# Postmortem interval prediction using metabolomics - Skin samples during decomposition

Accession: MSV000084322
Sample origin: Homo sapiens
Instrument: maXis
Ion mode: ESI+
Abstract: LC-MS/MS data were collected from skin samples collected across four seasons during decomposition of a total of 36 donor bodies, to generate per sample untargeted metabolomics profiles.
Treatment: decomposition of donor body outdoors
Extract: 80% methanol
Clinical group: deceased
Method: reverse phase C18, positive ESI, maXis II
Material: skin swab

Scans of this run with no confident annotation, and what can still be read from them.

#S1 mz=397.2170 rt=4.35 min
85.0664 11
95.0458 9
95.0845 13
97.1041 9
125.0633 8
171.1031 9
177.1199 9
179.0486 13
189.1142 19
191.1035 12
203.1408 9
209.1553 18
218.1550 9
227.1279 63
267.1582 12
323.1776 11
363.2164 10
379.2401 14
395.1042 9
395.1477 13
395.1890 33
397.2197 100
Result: Ion formula probably C21H33O7+. May be an in-source fragment.

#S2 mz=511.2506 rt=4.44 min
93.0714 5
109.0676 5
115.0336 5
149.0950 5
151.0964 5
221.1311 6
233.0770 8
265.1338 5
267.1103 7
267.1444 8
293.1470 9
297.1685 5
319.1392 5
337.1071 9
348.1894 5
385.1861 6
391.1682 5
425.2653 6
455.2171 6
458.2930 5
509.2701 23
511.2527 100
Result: Low-mass fragments fit 93.0714 C7H9+.

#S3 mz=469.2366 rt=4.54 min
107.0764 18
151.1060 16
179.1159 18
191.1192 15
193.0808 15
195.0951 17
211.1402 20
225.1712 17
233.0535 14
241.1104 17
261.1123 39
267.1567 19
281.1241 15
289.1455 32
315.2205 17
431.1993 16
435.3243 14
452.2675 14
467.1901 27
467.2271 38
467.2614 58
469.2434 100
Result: Ion formula probably C22H38NaO9+. This ion alone may not settle the call. Some main peaks are unassigned, so the spectrum may be mixed.
